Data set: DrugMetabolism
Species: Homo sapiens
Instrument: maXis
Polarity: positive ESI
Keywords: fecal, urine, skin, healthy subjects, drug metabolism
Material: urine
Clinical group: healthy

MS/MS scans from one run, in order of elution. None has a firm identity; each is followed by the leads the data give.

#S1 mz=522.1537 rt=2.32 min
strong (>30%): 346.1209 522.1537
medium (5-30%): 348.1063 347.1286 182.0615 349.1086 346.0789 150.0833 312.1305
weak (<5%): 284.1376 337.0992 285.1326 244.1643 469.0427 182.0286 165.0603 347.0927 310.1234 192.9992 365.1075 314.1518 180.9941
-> C23H28N3O9S+; most likely C23H27N3O9S as [M+H]+. No structure assigned. Likely class: Organooxygen compounds. This scan alone may not settle the call. Confidence 0.72.
Assigned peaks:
  182.0615: C9H12NOS+
  284.1376: C16H18N3O2+
  346.1209: C17H20N3O3S+
  522.1537: C23H28N3O9S+ (precursor)

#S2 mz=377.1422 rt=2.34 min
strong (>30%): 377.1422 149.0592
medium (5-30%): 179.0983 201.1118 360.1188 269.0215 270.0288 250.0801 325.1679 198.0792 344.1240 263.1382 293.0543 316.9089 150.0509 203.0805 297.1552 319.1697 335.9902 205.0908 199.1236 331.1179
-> Likely Riboflavin, Cc1cc2nc3c(=O)[nH]c(=O)nc-3n(CC(O)C(O)C(O)CO)c2cc1C or a close isomer (C17H20N4O6, [M+H]+). This scan alone may not settle the call. Confidence 0.72.
Assigned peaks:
  149.0592: C9H9O2+
  150.0509: C3H8N3O4+
  199.1236: C13H15N2+
  203.0805: C11H11N2O2+
  205.0908: C6H13N4O4+
  250.0801: C11H12N3O4+
  263.1382: C14H19N2O3+
  360.1188: C17H18N3O6+
  377.1422: C17H21N4O6+ (precursor)
Structure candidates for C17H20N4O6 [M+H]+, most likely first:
  32% Riboflavin, Cc1cc2nc3c(=O)[nH]c(=O)nc-3n(CC(O)C(O)C(O)CO)c2cc1C
  4% Cc1ccc2c(nc3c(=O)[nH]c(=O)nc-3n2CC(O)C(O)C(O)CO)c1C
  64% something else

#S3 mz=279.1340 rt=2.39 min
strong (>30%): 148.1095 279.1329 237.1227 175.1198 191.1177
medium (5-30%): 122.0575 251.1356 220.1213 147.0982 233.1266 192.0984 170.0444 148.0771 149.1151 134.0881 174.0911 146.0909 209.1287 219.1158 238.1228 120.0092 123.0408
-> Ion formula probably C14H19N2O4+. This scan alone may not settle the call.

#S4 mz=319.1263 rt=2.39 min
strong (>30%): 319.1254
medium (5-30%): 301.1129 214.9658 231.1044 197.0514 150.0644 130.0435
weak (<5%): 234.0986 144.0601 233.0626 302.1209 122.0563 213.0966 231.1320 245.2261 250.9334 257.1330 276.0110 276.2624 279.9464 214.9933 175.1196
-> Ion formula probably C14H20N2NaO5+. This scan alone may not settle the call. Confidence 0.79.
Assigned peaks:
  122.0563: C5H9NNaO+
  175.1196: C9H16N2Na+
  197.0514: C6H10N2NaO4+
  301.1129: C14H18N2NaO4+
  319.1254: C14H20N2NaO5+ (precursor)

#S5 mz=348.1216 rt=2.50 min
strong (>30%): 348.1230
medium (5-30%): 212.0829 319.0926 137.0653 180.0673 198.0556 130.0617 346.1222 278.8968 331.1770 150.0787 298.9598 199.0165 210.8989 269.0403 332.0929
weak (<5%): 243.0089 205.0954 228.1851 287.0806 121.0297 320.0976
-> Ion formula probably C21H18NO4+. This scan alone may not settle the call.

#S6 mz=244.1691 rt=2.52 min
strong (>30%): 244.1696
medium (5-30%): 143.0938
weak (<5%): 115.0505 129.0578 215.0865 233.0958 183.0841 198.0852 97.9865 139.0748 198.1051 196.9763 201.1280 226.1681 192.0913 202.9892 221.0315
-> Ion formula probably C16H22NO+. This scan alone may not settle the call.

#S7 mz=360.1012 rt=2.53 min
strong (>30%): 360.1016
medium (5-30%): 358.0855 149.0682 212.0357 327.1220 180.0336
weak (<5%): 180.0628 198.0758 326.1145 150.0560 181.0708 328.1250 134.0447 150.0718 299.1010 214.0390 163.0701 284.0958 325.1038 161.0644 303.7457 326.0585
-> Tentatively Omeprazole sulfide 5-carboxylic acid, COc1ccc2nc(SCc3ncc(C(=O)O)c(OC)c3C)[nH]c2c1 (C17H17N3O4S, [M+H]+). Likely class: Benzimidazoles. Confidence 0.63.
Assigned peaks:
  134.0447: C4H8NO4+
  163.0701: C5H11N2O4+
  180.0628: C9H10NO3+
  198.0758: C9H12NO4+
  212.0357: C9H10NO3S+
  299.1010: C16H15N2O4+
  326.0585: C16H12N3O3S+
  326.1145: C17H16N3O4+
  360.1016: C17H18N3O4S+ (precursor)
Structure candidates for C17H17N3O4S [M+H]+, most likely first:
  63% Omeprazole sulfide 5-carboxylic acid, COc1ccc2nc(SCc3ncc(C(=O)O)c(OC)c3C)[nH]c2c1
  5% COC(=O)c1cnc(CSc2nc3ccc(OC)cc3[nH]2)cc1OC (in silico)
  3% COC(=O)c1c[nH]c(CSc2nc3ccc(OC)cc3[nH]2)c(C)c1=O (in silico)
  29% something else

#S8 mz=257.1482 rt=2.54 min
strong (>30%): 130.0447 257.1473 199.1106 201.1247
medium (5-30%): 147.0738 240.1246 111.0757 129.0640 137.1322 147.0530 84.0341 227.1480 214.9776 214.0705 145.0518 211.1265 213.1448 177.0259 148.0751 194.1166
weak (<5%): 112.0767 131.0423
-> Ion formula probably C12H21N2O4+. Much of the strong signal is not assigned to this ion.

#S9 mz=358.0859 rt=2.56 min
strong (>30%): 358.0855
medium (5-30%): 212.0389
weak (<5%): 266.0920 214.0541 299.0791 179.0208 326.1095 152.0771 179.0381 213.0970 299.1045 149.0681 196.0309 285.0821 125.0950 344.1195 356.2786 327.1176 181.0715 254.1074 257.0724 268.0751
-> Ion formula probably C17H16N3O4S+. This scan alone may not settle the call.

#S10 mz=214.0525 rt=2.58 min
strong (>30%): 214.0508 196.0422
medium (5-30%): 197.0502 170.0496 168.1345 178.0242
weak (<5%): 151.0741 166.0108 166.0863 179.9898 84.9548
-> C9H12NO3S+; most likely C9H11NO3S as [M+H]+. No structure assigned. Confidence 0.89.
Assigned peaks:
  151.0741: C9H11O2+
  166.0863: C9H12NO2+
  196.0422: C9H10NO2S+
  214.0508: C9H12NO3S+ (precursor)
Structure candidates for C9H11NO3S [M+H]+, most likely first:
  19% COc1cc2c(cc1OC)S(=O)CN2 (in silico)
  81% something else

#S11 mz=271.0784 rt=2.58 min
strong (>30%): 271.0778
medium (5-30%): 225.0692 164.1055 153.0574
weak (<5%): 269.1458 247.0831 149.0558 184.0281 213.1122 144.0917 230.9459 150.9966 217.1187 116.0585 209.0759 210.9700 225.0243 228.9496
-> Ion formula C10H16NaO7+; adduct and structure open. This scan alone may not settle the call.

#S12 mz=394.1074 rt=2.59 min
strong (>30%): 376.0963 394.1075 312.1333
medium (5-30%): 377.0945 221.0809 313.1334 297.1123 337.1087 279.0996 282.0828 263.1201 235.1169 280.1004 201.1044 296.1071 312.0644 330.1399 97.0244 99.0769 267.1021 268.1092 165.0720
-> Ion formula probably C17H20N3O6S+. Another ion of the same compound would help confirm this. Confidence 0.83.
Assigned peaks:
  165.0720: C10H13S+
  263.1201: C14H19N2OS+
  267.1021: C14H19O3S+
  280.1004: C14H18NO3S+
  296.1071: C13H18N3O3S+
  312.1333: C17H18N3O3+
  330.1399: C17H20N3O4+
  376.0963: C17H18N3O5S+
  394.1075: C17H20N3O6S+ (precursor)

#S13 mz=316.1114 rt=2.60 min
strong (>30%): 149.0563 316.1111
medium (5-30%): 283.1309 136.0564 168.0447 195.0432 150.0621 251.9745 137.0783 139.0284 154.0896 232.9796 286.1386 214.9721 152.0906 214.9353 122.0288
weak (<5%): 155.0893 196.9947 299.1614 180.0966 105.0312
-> C16H18N3O2S+; most likely C16H17N3O2S as [M+H]+. No structure assigned. Likely class: Benzimidazoles. This scan alone may not settle the call. Confidence 0.93.
Assigned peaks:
  168.0447: C11H6NO+
  195.0432: C13H7O2+
  316.1111: C16H18N3O2S+ (precursor)
Structure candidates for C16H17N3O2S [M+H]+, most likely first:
  30% Omeprazole 4-desmethylthioether, COc1ccc2nc(SCc3[nH]cc(C)c(=O)c3C)[nH]c2c1
  70% something else

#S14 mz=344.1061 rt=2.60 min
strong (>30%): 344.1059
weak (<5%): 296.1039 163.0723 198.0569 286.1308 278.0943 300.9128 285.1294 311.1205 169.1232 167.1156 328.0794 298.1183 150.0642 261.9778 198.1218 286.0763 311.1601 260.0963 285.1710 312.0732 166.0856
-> Ion formula probably C17H18N3O3S+. This scan alone may not settle the call.

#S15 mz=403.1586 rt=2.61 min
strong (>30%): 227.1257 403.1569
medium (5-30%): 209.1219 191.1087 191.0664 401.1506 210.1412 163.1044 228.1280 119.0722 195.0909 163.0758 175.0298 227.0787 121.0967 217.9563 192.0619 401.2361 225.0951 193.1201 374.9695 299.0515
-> Ion formula C16H28NaO10+; adduct and structure open. This scan alone may not settle the call. Confidence 0.93.
Assigned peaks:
  163.0758: C10H11O2+
  191.0664: C9H12NaO3+
  225.0951: C8H17O7+

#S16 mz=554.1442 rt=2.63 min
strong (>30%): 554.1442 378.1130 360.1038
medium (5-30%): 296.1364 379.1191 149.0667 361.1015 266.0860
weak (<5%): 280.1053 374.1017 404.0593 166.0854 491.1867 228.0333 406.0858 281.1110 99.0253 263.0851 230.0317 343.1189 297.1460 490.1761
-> C23H28N3O11S+; most likely C23H27N3O11S as [M+H]+. No structure assigned. Likely class: Benzimidazoles. Confidence 0.74.
Assigned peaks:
  99.0253: C5H7S+
  166.0854: C9H12NO2+
  280.1053: C16H14N3O2+
  296.1364: C17H18N3O2+
  490.1761: C23H28N3O9+
  554.1442: C23H28N3O11S+ (precursor)

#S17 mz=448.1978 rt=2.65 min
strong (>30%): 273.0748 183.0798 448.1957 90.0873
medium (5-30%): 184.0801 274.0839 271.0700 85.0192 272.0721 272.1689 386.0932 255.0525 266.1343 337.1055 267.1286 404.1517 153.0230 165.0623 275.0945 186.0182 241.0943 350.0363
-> Ion formula probably C23H30NO8+. This scan alone may not settle the call. Confidence 0.79.
Assigned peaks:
  183.0798: C13H11O+
  184.0801: C5H14NO6+
  273.0748: C15H13O5+
  337.1055: C20H17O5+
  448.1957: C23H30NO8+ (precursor)

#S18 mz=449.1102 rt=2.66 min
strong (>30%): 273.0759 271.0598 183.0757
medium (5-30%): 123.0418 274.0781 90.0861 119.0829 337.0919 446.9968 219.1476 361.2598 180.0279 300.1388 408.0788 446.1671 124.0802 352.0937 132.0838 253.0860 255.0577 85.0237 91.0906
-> Ion formula probably C21H21O11+. This scan alone may not settle the call. Confidence 0.87.
Assigned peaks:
  123.0418: C7H7O2+
  253.0860: C16H13O3+
  271.0598: C15H11O5+
  273.0759: C15H13O5+
  337.0919: C16H17O8+

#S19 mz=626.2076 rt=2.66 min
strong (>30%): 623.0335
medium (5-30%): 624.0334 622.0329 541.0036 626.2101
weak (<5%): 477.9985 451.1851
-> Ion formula C28H36NO15+; adduct and structure open. This scan alone may not settle the call. Much of the strong signal is not assigned to this ion.

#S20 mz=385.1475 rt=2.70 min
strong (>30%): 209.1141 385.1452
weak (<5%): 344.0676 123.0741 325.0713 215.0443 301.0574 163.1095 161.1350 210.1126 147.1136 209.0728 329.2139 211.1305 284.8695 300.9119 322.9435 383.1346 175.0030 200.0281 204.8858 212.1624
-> C16H26NaO9+; most likely C16H26O9 as [M+Na]+. No structure assigned. This scan alone may not settle the call. Confidence 0.93.
Assigned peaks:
  209.1141: C10H18NaO3+
  385.1452: C16H26NaO9+ (precursor)

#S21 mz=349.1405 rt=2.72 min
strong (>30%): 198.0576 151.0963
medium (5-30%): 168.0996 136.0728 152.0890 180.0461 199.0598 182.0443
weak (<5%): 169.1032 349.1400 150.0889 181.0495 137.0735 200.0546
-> Ion formula probably C20H22NaO4+. Another ion of the same compound would help confirm this. Much of the strong signal is not assigned to this ion.

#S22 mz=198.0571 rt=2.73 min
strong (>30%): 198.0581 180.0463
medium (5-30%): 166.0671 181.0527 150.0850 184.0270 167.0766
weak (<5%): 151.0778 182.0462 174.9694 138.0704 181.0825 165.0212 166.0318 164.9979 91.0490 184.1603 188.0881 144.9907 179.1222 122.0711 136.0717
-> Ion formula probably C9H12NO2S+.
